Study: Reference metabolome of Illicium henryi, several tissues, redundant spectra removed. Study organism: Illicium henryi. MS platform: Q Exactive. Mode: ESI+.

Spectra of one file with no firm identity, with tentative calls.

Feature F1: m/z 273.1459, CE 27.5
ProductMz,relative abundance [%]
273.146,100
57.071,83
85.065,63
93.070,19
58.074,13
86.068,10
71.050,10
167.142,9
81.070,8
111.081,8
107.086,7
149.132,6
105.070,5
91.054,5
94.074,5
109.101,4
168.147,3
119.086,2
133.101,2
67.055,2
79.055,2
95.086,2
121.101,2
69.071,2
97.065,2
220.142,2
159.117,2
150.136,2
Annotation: Best ion formula, uncertain: C13H17N6O+. The call may need more than this one scan.
Annotated peaks: 273.146 C13H17N6O+ precursor; 111.081 C7H11O+; 109.101 C8H13+; 107.086 C8H11+; 105.070 C8H9+; 93.070 C7H9+; 91.054 C7H7+; 85.065 C5H9O+; 81.070 C6H9+; 71.050 C4H7O+; 57.071 C4H9+
Ranked candidates for C13H16N6O [M+H]+: 6-morpholin-4-yl-2-N-phenyl-1,3,5-triazine-2,4-diamine, Nc1nc(Nc2ccccc2)nc(N2CCOCC2)n1 (0.46); something else (0.54)

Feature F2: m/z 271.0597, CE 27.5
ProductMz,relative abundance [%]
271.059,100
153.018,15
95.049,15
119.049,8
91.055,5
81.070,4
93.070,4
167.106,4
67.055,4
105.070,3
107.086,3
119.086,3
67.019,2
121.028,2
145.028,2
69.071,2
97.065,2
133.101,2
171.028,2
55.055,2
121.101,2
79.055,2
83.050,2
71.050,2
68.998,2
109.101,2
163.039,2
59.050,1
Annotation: Ion formula C15H11O5+; adduct and structure open.

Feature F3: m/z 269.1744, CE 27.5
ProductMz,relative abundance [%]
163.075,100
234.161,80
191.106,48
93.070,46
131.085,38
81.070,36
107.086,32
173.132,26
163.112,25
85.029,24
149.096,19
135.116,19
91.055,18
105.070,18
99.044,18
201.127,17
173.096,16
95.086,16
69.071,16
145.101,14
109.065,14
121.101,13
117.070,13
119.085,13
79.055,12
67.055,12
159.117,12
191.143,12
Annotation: C15H25O4+; most likely C15H24O4 as [M+H]+. No structure assigned.
Annotated peaks: 234.161 C15H22O2+•; 201.127 C14H17O+; 191.143 C13H19O+; 191.106 C12H15O2+; 173.132 C13H17+; 173.096 C12H13O+; 163.112 C11H15O+; 159.117 C12H15+; 149.096 C10H13O+; 145.101 C11H13+; 135.116 C10H15+; 131.085 C10H11+; 121.101 C9H13+; 119.085 C9H11+; 117.070 C9H9+; 109.065 C7H9O+; 107.086 C8H11+; 105.070 C8H9+; 99.044 C5H7O2+; 95.086 C7H11+; 93.070 C7H9+; 91.055 C7H7+; 85.029 C4H5O2+; 81.070 C6H9+; 79.055 C6H7+; 69.071 C5H9+; 67.055 C5H7+
